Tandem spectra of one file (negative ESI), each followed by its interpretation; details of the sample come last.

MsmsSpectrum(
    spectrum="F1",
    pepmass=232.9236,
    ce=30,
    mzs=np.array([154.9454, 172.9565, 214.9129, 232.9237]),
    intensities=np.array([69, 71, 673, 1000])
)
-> Likely inorganic or metal-containing ion. Estimated probability 0.80. Retention 369 s.

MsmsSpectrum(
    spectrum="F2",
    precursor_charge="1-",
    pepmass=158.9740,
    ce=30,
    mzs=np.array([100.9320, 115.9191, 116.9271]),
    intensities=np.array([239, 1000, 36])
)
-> Likely inorganic or metal-containing ion. Estimated probability 0.80. Retention 370 s.

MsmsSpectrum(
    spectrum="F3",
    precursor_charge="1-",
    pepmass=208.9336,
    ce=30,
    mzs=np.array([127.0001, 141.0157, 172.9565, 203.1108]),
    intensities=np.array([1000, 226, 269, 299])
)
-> Reads as magnesium adduct ion (MgC3H2O7Cl-). Estimated probability 0.50. Retention 370 s.

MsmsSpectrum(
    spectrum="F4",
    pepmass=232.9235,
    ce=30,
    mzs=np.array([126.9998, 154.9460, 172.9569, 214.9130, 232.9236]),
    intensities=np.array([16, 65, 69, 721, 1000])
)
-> Likely inorganic or metal-containing ion. Estimated probability 0.80. Retention 371 s.

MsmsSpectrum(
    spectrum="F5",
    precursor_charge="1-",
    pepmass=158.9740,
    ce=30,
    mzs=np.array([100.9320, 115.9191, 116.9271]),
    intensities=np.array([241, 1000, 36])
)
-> Likely inorganic or metal-containing ion. Estimated probability 0.80. Retention 372 s.

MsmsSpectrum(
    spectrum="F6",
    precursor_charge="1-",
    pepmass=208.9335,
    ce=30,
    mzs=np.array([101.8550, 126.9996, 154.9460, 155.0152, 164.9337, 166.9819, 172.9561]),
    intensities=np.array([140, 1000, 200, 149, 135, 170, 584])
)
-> Likely inorganic or metal-containing ion. A better scan would help confirm this. Estimated probability 0.77. Retention 373 s.

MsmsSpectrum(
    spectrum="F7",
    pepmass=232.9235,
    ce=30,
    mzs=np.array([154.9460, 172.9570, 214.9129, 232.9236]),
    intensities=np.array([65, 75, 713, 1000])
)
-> Likely inorganic or metal-containing ion. Estimated probability 0.80. Retention 374 s.

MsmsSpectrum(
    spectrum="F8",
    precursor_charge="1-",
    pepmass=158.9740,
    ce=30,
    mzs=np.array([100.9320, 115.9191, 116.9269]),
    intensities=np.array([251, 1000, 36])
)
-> Likely inorganic or metal-containing ion. Estimated probability 0.80. Retention 375 s.

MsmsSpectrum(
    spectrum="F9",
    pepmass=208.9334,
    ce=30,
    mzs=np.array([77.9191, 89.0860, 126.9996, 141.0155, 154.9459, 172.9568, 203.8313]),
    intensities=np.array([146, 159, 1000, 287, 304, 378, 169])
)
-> Likely inorganic or metal-containing ion. A better scan would help confirm this. Estimated probability 0.78. Retention 376 s.

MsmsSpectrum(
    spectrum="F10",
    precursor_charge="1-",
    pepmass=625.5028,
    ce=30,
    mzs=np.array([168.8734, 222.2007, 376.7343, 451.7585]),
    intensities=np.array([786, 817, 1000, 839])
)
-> Likely inorganic or metal-containing ion. Estimated probability 0.65. Retention 376 s.

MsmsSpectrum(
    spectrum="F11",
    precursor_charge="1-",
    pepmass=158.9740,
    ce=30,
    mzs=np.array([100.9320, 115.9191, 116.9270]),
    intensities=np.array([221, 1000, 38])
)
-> Likely inorganic or metal-containing ion. Estimated probability 0.80. Retention 377 s.

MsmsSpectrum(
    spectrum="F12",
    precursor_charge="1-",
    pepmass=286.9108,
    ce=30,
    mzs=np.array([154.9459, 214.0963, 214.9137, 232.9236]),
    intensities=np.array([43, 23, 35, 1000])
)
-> Likely inorganic or metal-containing ion. A better scan would help confirm this. Estimated probability 0.78. Retention 378 s.

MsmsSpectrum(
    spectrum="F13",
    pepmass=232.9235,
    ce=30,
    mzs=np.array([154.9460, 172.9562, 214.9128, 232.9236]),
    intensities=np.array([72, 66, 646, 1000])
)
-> Likely inorganic or metal-containing ion. Estimated probability 0.80. Retention 379 s.

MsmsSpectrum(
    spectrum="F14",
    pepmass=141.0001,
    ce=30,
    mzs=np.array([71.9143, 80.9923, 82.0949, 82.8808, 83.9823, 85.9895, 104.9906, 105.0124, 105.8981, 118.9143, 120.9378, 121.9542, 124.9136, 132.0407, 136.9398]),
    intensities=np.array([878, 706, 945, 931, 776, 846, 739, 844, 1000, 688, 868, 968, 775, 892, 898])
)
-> Likely inorganic or metal-containing ion. Estimated probability 0.65. The spectrum may be mixed. Retention 381 s.

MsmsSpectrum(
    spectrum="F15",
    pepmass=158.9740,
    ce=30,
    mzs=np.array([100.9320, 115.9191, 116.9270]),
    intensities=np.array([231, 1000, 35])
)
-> Likely inorganic or metal-containing ion. Estimated probability 0.80. Retention 382 s.

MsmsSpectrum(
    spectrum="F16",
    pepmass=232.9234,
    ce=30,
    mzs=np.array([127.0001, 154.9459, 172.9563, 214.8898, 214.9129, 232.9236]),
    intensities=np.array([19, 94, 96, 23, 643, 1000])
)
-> Likely inorganic or metal-containing ion. Estimated probability 0.80. Retention 382 s.

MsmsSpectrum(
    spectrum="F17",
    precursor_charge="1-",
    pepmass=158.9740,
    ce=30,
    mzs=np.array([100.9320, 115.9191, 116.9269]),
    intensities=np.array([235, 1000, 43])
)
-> Likely inorganic or metal-containing ion. Estimated probability 0.80. Retention 384 s.

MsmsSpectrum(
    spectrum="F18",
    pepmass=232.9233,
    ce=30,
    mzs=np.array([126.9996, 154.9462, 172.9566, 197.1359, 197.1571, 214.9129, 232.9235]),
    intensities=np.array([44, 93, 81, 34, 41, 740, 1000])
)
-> Likely inorganic or metal-containing ion. Estimated probability 0.80. Retention 385 s.

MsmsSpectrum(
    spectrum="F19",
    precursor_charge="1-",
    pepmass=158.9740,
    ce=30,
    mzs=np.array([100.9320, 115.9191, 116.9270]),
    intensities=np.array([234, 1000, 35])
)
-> Likely inorganic or metal-containing ion. Estimated probability 0.80. Retention 387 s.

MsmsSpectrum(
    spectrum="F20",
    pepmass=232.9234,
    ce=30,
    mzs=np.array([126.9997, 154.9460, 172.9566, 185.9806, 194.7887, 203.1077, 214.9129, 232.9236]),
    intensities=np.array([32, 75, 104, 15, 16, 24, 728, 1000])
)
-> Likely inorganic or metal-containing ion. Estimated probability 0.80. Retention 388 s.

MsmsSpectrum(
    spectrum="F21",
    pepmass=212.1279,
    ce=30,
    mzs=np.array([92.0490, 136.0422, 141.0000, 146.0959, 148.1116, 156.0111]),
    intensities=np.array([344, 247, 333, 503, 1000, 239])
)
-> Neutral losses: CH2O2 + H2O to 148.1116. Ranked ion formulas (unconfirmed): C11H18NO3- 0.72. Top candidate: [M-H]- of C11H19NO3. Under C11H18NO3-: assigned ions: 148.1116 C10H14N-, 146.0959 C10H12N-, 92.0490 C6H6N-. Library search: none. The spectrum may be mixed. Retention 389 s.

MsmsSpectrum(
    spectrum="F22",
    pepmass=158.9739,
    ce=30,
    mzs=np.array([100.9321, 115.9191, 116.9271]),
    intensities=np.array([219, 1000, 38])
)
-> Likely inorganic or metal-containing ion. Estimated probability 0.80. Retention 389 s.

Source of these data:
Sample origin: Homo sapiens
Acquired on: Thermo Q Exactive Plus Orbitrap
Time: time point 8
Material: jejunum lumen supernatant
Method: CSH, negative mode
Sample metadata: factor: Time point 8
Project: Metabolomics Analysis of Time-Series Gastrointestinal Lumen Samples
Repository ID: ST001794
